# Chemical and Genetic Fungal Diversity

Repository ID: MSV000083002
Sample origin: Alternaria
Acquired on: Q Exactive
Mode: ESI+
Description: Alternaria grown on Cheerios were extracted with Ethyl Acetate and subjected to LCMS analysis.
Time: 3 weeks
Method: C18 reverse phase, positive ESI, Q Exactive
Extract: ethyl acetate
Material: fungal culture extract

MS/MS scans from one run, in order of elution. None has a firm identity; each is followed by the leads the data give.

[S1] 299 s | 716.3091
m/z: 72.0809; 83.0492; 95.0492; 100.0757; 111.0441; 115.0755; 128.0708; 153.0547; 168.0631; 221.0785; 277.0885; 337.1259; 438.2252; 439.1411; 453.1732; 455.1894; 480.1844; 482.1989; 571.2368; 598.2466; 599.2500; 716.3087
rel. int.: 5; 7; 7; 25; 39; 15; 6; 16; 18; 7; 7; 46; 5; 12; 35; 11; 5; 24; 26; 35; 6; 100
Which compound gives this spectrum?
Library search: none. No confident formula. Low-mass fragments fit 153.0547 C8H9O3+, 128.0708 C6H10NO2+, 115.0755 C6H11O2+, 111.0441 C6H7O2+, 100.0757 C5H10NO+, 95.0492 C6H7O+, 83.0492 C5H7O+, 72.0809 C4H10N+.

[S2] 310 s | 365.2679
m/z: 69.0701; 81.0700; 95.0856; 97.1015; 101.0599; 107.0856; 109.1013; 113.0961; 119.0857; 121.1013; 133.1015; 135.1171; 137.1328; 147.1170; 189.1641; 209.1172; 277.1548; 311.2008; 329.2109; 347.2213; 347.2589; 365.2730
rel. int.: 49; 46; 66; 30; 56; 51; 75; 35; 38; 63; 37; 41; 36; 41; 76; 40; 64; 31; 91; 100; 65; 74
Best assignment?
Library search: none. No confident formula. Low-mass fragments fit 147.1170 C11H15+, 137.1328 C10H17+, 135.1171 C10H15+, 133.1015 C10H13+, 119.0857 C9H11+, 113.0961 C7H13O+, 109.1013 C8H13+, 107.0856 C8H11+, 101.0599 C5H9O2+, 97.1015 C7H13+, 95.0856 C7H11+, 81.0700 C6H9+, 69.0701 C5H9+.

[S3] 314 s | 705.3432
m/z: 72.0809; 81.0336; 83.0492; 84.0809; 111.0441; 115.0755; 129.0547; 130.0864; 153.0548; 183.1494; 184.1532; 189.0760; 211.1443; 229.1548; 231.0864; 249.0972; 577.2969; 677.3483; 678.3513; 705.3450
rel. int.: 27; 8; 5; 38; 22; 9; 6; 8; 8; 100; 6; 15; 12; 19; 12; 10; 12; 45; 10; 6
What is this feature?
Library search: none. Formula candidates: C32H53N2O15+, score 0.54. Assuming C32H53N2O15+: fragments: 677.3483 C31H53N2O14+, 577.2969 C26H45N2O12+, 249.0972 C10H17O7+, 231.0864 C10H15O6+, 229.1548 C11H21N2O3+, 211.1443 C11H19N2O2+, 189.0760 C8H13O5+, 183.1494 C10H19N2O+, 153.0548 C8H9O3+, 130.0864 C6H12NO2+, 129.0547 C6H9O3+, 115.0755 C6H11O2+, 111.0441 C6H7O2+, 84.0809 C5H10N+, 83.0492 C5H7O+, 81.0336 C5H5O+, 72.0809 C4H10N+. Precursor loses CO to 677.3483.

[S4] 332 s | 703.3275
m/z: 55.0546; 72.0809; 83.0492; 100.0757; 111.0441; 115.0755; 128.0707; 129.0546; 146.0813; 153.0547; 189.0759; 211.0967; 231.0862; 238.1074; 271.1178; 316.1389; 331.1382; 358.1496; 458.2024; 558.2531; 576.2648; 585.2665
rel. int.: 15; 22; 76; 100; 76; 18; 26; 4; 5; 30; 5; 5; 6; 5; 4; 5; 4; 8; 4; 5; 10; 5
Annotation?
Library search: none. Formula candidates: C32H51N2O15+, score 0.10. Low-mass fragments fit 153.0547 C8H9O3+, 128.0707 C6H10NO2+, 115.0755 C6H11O2+, 111.0441 C6H7O2+, 100.0757 C5H10NO+, 83.0492 C5H7O+, 72.0809 C4H10N+, 55.0546 C4H7+.

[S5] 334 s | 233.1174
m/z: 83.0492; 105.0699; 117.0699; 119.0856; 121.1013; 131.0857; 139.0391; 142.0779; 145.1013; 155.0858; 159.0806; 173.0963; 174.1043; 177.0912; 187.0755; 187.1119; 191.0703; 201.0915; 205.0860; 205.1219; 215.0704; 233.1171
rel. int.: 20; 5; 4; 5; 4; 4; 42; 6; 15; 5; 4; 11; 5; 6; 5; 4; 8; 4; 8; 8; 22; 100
annotation: C5H7O+ (C9H10O2 lost); C8H9+ (C6H8O3 lost); C9H9+ (C5H8O3 lost); C9H11+ (C5H6O3 lost); -; C10H11+ (C4H6O3 lost); C7H7O3+ (C7H10 lost); C11H10+•; C11H13+ (C3H4O3 lost); C12H11+ (C2H6O3 lost); C11H11O+ (C3H6O2 lost); C12H13O+ (C2H4O2 lost); C12H14O+•; C11H13O2+ (C3H4O lost); C12H11O2+ (C2H6O lost); C13H15O+ (CH2O2 lost); C11H11O3+ (C3H6 lost); C13H13O2+ (CH4O lost); C12H13O3+ (C2H4 lost); C13H17O2+ (CO lost); -; C14H17O3+ (precursor)
Annotation?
Ion C14H17O3+, likely [M+H]+ of C14H16O3; structure open. Class: Pyrans.
Chance of each structure for C14H16O3 [M+H]+: 0.08 CC=CC=CC=Cc1cc(OC)c(C)c(=O)o1 (in silico) | 0.07 Citreoviripyrone B, CC=CC=CC=Cc1oc(=O)cc(OC)c1C | 0.85 not listed

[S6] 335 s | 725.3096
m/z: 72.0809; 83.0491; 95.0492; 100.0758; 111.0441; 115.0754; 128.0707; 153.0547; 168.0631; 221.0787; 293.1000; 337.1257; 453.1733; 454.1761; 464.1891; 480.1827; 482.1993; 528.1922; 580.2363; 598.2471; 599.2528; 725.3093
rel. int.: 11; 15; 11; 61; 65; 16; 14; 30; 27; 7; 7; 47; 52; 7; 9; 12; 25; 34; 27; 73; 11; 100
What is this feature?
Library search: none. No confident formula. Low-mass fragments fit 153.0547 C8H9O3+, 128.0707 C6H10NO2+, 115.0754 C6H11O2+, 111.0441 C6H7O2+, 100.0758 C5H10NO+, 95.0492 C6H7O+, 83.0491 C5H7O+, 72.0809 C4H10N+.

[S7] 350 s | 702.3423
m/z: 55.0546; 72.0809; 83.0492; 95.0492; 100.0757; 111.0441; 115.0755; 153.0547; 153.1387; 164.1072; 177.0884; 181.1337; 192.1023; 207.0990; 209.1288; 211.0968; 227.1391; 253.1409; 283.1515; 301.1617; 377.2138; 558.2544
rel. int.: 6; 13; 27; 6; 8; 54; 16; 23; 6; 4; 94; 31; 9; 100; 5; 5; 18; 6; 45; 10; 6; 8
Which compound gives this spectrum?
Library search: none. No confident formula. Low-mass fragments fit 153.1387 C9H17N2+, 153.0547 C8H9O3+, 115.0755 C6H11O2+, 111.0441 C6H7O2+, 100.0757 C5H10NO+, 95.0492 C6H7O+, 83.0492 C5H7O+, 72.0809 C4H10N+, 55.0546 C4H7+.

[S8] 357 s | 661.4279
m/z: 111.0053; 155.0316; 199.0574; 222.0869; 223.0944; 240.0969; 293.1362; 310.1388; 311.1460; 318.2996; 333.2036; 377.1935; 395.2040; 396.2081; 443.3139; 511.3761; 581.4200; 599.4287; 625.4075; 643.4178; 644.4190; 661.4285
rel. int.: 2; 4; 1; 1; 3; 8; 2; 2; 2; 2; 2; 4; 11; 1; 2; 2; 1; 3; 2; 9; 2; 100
annotation: C3H4NaO3+; C5H8NaO4+; C7H12NaO5+; -; C10H16NaO4+; -; C14H22NaO5+; -; C14H24NaO6+; -; C18H30NaO4+; C19H30NaO6+; C19H32NaO7+; -; C26H44NaO4+; C31H52NaO4+ (C5H10O5 lost); -; C35H60NaO6+ (CH2O3 lost); -; C36H60NaO8+ (H2O lost); -; C36H62NaO9+ (precursor)
Best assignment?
Tentative composition C36H62NaO9+.
